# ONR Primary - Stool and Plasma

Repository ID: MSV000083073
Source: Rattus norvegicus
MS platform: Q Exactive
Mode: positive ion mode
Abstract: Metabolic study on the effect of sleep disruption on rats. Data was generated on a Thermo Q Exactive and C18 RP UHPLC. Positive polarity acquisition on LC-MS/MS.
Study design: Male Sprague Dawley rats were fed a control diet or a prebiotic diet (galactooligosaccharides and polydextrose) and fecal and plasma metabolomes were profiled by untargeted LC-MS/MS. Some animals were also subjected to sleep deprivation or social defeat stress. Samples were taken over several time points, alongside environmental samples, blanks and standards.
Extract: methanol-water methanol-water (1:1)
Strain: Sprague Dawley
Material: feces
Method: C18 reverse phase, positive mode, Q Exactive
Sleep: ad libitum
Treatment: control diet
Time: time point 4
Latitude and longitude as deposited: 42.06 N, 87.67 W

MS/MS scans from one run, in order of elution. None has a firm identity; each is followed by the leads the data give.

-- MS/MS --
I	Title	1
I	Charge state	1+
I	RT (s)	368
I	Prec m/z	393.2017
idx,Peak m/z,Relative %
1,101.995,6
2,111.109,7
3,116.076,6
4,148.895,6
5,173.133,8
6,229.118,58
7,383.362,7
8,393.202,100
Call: Best ion formula, uncertain: C20H29N2O6+. (p = 0.61).
Peaks: 173.133 C13H17+; 229.118 C10H17N2O4+; 393.202 precursor

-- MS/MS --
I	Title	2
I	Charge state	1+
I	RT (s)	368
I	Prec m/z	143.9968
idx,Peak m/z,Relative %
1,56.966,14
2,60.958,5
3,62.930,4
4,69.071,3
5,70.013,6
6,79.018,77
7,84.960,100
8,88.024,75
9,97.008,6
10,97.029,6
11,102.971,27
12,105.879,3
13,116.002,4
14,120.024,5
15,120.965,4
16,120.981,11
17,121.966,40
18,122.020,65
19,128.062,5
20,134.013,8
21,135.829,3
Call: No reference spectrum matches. No formula scored well. By mass alone: 97.029 C5H5O2+, 79.018 C5H3O+.

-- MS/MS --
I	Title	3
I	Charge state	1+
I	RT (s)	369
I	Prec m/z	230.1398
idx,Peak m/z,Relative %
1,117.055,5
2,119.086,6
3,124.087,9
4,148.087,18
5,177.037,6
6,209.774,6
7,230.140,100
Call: Best ion formula, uncertain: C12H16N5+. (p = 0.71).
Peaks: 119.086 C9H11+; 124.087 C6H10N3+; 148.087 C8H10N3+ (C4H6N2 lost); 230.140 precursor

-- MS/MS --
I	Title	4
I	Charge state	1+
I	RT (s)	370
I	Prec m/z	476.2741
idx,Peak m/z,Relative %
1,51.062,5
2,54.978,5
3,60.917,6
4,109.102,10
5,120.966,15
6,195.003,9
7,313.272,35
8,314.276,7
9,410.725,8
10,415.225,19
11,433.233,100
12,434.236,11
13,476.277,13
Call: Likely the lipid LPE 16:0 (C21H44NO7P, [M+Na]+). This ion alone may not settle the call. (p = 0.76).
Peaks: 109.102 C8H13+; 195.003 C3H9NaO6P+; 433.233 C19H39NaO7P+ (C2H5N lost); 476.277 precursor

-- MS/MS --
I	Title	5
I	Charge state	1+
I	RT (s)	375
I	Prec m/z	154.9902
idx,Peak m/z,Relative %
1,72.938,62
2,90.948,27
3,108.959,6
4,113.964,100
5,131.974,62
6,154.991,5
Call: Reads as inorganic or metal-containing ion. (p = 0.80)

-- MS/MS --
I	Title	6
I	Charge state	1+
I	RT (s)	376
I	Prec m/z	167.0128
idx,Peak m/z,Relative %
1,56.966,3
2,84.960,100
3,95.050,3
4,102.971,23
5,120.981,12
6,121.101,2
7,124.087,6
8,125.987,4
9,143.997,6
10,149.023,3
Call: Reads as inorganic or metal-containing ion. (p = 0.80)

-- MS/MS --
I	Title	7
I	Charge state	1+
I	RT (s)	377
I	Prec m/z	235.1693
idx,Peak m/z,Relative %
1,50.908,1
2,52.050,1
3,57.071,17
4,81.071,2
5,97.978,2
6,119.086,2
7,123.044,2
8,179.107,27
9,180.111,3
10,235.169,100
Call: Likely 3,5-Ditert-butyl-4-hydroxybenzaldehyde, CC(C)(C)c1cc(C=O)cc(C(C)(C)C)c1O (C15H22O2, [M+H]+). (p = 0.87).
Peaks: 57.071 C4H9+; 81.071 C6H9+; 119.086 C9H11+; 123.044 C7H7O2+; 179.107 C11H15O2+ (C4H8 lost); 235.169 precursor
Candidates for C15H22O2 [M+H]+, with the chance of each: 3,5-Ditert-butyl-4-hydroxybenzaldehyde, CC(C)(C)c1cc(C=O)cc(C(C)(C)C)c1O: 0.87; 3,5-Di-tert-butylsalicylaldehyde, CC(C)(C)c1cc(C=O)c(O)c(C(C)(C)C)c1: 0.06; not listed: 0.07

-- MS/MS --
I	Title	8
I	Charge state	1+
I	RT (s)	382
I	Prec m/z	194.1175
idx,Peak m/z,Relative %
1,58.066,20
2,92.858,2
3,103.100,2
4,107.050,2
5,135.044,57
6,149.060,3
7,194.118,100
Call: Tentatively (4-carboxyphenyl)methyl-trimethylazanium, C[N+](C)(C)Cc1ccc(C(=O)O)cc1 (C11H16NO2, [M]+). (p = 0.58).
Peaks: 58.066 C3H8N+; 107.050 C7H7O+ (C4H9NO lost); 135.044 C8H7O2+ (C3H9N lost); 149.060 C9H9O2+ (C2H7N lost); 194.118 precursor
Candidates for C11H16NO2 [M]+, with the chance of each: (4-carboxyphenyl)methyl-trimethylazanium, C[N+](C)(C)Cc1ccc(C(=O)O)cc1: 0.58; (3-carboxyphenyl)methyl-trimethylazanium, C[N+](C)(C)Cc1cccc(C(=O)O)c1: 0.06; not listed: 0.36

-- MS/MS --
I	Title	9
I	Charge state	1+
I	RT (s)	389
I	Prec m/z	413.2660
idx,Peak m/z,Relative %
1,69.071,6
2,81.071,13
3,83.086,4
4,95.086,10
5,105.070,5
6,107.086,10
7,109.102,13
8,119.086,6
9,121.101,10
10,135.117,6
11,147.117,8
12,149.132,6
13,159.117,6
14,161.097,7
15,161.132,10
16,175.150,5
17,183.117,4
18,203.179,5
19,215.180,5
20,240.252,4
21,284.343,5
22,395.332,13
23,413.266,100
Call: Best ion formula, uncertain: C24H38NaO4+. (p = 0.69).
Peaks: 69.071 C5H9+; 81.071 C6H9+; 83.086 C6H11+; 95.086 C7H11+; 105.070 C8H9+; 107.086 C8H11+; 109.102 C8H13+; 119.086 C9H11+; 121.101 C9H13+; 135.117 C10H15+; 147.117 C11H15+; 149.132 C11H17+; 159.117 C12H15+; 161.097 C11H13O+; 161.132 C12H17+; 183.117 C14H15+; 203.179 C15H23+; 215.180 C16H23+; 413.266 precursor

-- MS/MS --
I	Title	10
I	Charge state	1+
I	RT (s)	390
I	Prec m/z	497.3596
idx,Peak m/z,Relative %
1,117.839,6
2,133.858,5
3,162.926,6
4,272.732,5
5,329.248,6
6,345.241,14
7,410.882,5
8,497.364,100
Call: Best ion formula, uncertain: C30H50NaO4+. This scan alone may not settle the call.

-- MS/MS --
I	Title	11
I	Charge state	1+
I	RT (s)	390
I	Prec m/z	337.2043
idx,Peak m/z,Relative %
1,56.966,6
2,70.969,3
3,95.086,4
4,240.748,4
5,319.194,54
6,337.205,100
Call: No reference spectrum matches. Ranked ion formulas (unconfirmed): C16H33O5S+, score 0.10; C19H30ClN2O+, score 0.08. Losses from the precursor: H2O to 319.194. By mass alone: 95.086 C7H11+.

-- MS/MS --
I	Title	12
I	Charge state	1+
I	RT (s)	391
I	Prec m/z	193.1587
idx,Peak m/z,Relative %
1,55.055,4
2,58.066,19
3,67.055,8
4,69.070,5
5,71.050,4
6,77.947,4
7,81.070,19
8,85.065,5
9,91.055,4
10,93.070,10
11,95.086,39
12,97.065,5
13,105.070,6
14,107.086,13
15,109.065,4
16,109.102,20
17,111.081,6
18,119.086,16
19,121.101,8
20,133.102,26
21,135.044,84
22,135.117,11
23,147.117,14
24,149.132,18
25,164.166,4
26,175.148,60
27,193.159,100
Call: Ion C13H21O+, likely [M+H]+ of C13H20O; structure open. (p = 0.81).
Peaks: 55.055 C4H7+; 67.055 C5H7+; 69.070 C5H9+; 71.050 C4H7O+; 81.070 C6H9+; 85.065 C5H9O+; 91.055 C7H7+; 93.070 C7H9+; 95.086 C7H11+ (C6H10O lost); 97.065 C6H9O+ (C7H12 lost); 105.070 C8H9+ (C5H12O lost); 107.086 C8H11+ (C5H10O lost); 109.065 C7H9O+ (C6H12 lost); 109.102 C8H13+ (C5H8O lost); 111.081 C7H11O+ (C6H10 lost); 119.086 C9H11+ (C4H10O lost); 121.101 C9H13+ (C4H8O lost); 133.102 C10H13+ (C3H8O lost); 135.117 C10H15+ (C3H6O lost); 147.117 C11H15+ (C2H6O lost); 149.132 C11H17+ (C2H4O lost); 175.148 C13H19+ (H2O lost); 193.159 precursor

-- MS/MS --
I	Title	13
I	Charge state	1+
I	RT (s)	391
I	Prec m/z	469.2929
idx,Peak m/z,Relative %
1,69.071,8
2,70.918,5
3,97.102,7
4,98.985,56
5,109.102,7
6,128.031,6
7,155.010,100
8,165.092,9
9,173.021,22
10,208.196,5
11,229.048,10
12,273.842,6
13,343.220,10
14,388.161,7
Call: Tentatively the lipid LPG O-16:1 (C22H45O8P, [M+H]+). (p = 0.67).
Peaks: 69.071 C5H9+; 97.102 C7H13+; 98.985 H4O4P+; 109.102 C8H13+; 155.010 C3H8O5P+; 165.092 C10H13O2+; 173.021 C3H10O6P+; 229.048 C6H14O7P+

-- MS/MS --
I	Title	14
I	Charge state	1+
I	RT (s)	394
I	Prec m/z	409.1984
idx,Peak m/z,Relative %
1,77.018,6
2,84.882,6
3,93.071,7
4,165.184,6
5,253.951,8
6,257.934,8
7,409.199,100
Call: Best ion formula, uncertain: C23H30NaO5+. This scan alone may not settle the call.

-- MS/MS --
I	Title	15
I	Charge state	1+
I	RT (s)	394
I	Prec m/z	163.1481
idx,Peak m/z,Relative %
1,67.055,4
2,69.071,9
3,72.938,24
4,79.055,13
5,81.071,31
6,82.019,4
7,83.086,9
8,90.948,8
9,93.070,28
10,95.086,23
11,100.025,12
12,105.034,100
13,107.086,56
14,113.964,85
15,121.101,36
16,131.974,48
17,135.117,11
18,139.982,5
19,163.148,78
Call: Best ion formula, uncertain: C12H19+.
